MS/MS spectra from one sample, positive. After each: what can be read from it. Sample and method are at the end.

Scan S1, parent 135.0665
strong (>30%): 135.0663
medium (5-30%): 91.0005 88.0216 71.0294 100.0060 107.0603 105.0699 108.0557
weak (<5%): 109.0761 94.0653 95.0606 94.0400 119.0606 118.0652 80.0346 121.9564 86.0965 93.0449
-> Tentative composition C6H7N4+. Retention 7.1 min.

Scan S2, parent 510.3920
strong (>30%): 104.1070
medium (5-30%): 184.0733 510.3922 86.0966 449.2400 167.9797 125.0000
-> C26H57NO6P+; most likely C26H56NO6P as [M+H]+. No structure assigned. Likely class: Glycerophospholipids. (p = 0.89). Retention 7.1 min.
Peak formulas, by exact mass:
86.0966 C5H12N+
104.1070 C5H14NO+
125.0000 C2H6O4P+
184.0733 C5H15NO4P+
510.3922 precursor

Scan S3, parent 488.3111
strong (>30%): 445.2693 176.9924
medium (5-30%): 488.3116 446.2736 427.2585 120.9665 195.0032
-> Probably LPE O-18:1, C23H48NO6P, as [M+Na]+. (p = 0.72). Retention 7.0 min.
Peak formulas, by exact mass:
176.9924 C3H7NaO5P+
195.0032 C3H9NaO6P+
427.2585 C21H41NaO5P+ (loss of C2H7NO)
445.2693 C21H43NaO6P+ (loss of C2H5N)
488.3116 precursor

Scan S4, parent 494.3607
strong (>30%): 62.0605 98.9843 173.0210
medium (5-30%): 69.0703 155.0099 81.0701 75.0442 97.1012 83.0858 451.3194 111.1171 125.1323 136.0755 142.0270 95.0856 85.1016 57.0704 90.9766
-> Tentatively the lipid LPE O-20:1 (C25H52NO6P, [M+H]+). (p = 0.70). Retention 7.1 min.
Peak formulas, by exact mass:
57.0704 C4H9+
62.0605 C2H8NO+
69.0703 C5H9+
75.0442 C3H7O2+
81.0701 C6H9+
83.0858 C6H11+
85.1016 C6H13+
95.0856 C7H11+
97.1012 C7H13+
98.9843 H4O4P+
111.1171 C8H15+
125.1323 C9H17+
136.0755 C8H10NO+
142.0270 C2H9NO4P+
155.0099 C3H8O5P+
173.0210 C3H10O6P+
451.3194 C23H48O6P+ (loss of C2H5N)

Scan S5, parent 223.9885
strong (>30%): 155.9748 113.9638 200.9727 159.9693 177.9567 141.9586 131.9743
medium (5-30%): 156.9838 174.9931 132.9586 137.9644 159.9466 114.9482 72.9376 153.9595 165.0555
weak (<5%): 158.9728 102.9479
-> Likely inorganic or metal-containing ion. (p = 0.80). Retention 7.0 min.

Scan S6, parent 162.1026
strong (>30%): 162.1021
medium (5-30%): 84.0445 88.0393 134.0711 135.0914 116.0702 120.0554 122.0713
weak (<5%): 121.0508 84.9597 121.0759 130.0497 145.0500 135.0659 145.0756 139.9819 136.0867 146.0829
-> Ion formula C9H12N3+; adduct and structure open. A better scan would help confirm this. Retention 7.0 min.

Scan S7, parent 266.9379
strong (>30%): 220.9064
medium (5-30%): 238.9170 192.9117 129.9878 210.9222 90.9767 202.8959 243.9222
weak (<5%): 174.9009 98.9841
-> Likely inorganic or metal-containing ion. (p = 0.80). Retention 7.2 min.

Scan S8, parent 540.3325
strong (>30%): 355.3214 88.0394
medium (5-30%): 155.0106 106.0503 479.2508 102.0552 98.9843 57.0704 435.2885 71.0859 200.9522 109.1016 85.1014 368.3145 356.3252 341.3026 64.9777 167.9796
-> Tentatively the lipid LPS 19:0 (C25H50NO9P, [M+H]+). (p = 0.65). Retention 7.1 min.
Peak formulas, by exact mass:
57.0704 C4H9+
71.0859 C5H11+
85.1014 C6H13+
88.0394 C3H6NO2+
98.9843 H4O4P+
102.0552 C4H8NO2+
106.0503 C3H8NO3+
109.1016 C8H13+
155.0106 C3H8O5P+
355.3214 C22H43O3+
435.2885 C22H44O6P+

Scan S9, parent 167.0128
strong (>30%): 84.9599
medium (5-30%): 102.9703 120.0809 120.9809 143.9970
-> Reads as calcium adduct ion (CaC5H7N2O2+). (p = 0.86). Retention 7.1 min.

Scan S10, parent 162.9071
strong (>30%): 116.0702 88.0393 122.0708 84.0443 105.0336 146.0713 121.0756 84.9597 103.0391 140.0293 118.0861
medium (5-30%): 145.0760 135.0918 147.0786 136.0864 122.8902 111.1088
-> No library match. No confident formula. Retention 7.1 min.

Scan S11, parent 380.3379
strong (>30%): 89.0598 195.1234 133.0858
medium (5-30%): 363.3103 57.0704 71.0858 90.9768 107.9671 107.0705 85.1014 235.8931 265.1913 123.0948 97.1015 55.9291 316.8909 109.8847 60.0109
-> Tentatively 3,6,9,12-Tetraoxatetracosan-1-ol, CCCCCCCCCCCCOCCOCCOCCOCCO or a related isomer (C20H42O5, [M+NH4]+). Likely class: Organooxygen compounds. (p = 0.64). Retention 7.1 min.
Peak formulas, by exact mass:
57.0704 C4H9+
71.0858 C5H11+
85.1014 C6H13+
97.1015 C7H13+
107.0705 C4H11O3+
195.1234 C8H19O5+
363.3103 C20H43O5+ (loss of NH3)
Chance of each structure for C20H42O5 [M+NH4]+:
3,6,9,12-Tetraoxatetracosan-1-ol, CCCCCCCCCCCCOCCOCCOCCOCCO, p=0.64
2-[2-[2-[2-(5-methylundecoxy)ethoxy]ethoxy]ethoxy]ethanol, CCCCCCC(C)CCCCOCCOCCOCCOCCO, p=0.05
none of these, p=0.31

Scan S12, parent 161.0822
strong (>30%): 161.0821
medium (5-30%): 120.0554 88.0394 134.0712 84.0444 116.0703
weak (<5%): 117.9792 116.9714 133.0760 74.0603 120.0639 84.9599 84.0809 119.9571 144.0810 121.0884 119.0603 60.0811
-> Tentative composition C8H9N4+. Retention 7.1 min.

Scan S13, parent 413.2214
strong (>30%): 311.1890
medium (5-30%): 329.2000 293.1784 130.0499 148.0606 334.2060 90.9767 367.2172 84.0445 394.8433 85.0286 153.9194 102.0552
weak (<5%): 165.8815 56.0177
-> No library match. Candidate ion formulas, none certain: C19H33N4O4S+ (score 0.34, explains 75%). Fragments with one fitting formula: 148.0606 C5H10NO4+, 130.0499 C5H8NO3+, 102.0552 C4H8NO2+, 85.0286 C4H5O2+, 84.0445 C4H6NO+. Retention 7.1 min.

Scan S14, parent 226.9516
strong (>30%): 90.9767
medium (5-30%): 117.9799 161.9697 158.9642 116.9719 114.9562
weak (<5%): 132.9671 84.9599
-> Likely inorganic or metal-containing ion. (p = 0.80). Retention 7.1 min.

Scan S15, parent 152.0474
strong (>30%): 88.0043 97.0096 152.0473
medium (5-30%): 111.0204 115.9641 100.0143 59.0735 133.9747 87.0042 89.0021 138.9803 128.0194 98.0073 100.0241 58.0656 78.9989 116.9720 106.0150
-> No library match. No confident formula. Fragments with one fitting formula: 58.0656 C3H8N+. Retention 7.1 min.
